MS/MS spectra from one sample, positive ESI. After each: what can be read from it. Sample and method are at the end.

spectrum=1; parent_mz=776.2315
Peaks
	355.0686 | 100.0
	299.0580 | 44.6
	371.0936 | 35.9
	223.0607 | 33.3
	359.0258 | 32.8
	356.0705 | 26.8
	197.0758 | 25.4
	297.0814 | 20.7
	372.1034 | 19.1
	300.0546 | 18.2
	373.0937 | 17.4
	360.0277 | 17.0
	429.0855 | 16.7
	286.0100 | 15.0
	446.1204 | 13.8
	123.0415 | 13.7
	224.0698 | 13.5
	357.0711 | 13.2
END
Reads as siloxane background ion. Estimated probability 0.95. It comes off at 10.6 min.

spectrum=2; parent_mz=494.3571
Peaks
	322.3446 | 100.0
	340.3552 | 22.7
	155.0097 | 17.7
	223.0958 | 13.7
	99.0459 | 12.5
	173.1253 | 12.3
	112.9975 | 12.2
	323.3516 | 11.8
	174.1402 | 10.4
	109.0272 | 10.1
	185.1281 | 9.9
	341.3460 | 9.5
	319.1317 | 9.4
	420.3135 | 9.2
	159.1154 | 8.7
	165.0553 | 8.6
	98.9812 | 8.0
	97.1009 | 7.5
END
Tentatively the lipid LPE O-20:1 (C25H52NO6P, [M+H]+). Estimated probability 0.66. It comes off at 8.3 min.
Assigned peaks: 340.3552 C22H46NO+ | 322.3446 C22H44N+ | 159.1154 C12H15+ | 155.0097 C3H8O5P+ | 109.0272 C6H5O2+ | 97.1009 C7H13+

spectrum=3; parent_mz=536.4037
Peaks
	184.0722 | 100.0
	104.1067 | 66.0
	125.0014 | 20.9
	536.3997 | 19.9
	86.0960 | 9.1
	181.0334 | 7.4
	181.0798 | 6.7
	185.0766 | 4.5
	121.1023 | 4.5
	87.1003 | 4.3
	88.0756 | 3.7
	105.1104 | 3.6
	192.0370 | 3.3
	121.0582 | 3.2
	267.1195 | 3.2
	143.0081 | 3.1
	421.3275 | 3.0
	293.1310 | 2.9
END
Tentatively the lipid LPC O-20:1 (C28H58NO6P, [M+H]+). Estimated probability 0.54. It comes off at 7.7 min.
Assigned peaks: 536.3997 C28H59NO6P+ (precursor) | 184.0722 C5H15NO4P+ | 104.1067 C5H14NO+ | 86.0960 C5H12N+

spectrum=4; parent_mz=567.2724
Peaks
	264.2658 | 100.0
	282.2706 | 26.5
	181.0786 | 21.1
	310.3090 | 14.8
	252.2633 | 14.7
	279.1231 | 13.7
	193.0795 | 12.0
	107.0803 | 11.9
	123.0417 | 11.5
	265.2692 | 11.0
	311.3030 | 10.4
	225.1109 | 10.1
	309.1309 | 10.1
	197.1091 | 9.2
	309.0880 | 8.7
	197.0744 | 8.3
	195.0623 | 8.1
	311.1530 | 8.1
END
By mass alone: 107.0803 C3H11N2O2+. It comes off at 11.0 min.

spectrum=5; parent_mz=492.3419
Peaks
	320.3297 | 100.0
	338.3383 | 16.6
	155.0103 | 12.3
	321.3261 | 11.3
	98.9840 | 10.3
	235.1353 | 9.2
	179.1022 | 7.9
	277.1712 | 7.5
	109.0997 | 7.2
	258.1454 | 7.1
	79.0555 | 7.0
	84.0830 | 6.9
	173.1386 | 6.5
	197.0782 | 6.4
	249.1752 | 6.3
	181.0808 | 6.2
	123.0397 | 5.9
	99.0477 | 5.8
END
Best ion formula, uncertain: C25H51NO6P+. Estimated probability 0.79. It comes off at 7.6 min.
Assigned peaks: 338.3383 C22H44NO+ | 320.3297 C22H42N+ | 155.0103 C3H8O5P+ | 109.0997 C8H13+ | 98.9840 H4O4P+

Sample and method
Organisms in the study include: Homo sapiens, Bacteria
Mass spectrometer: Orbitrap Fusion
Preparation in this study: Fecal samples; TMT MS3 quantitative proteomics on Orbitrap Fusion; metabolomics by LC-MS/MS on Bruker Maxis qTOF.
Dataset: UC Severity Multiomics MSV000082094
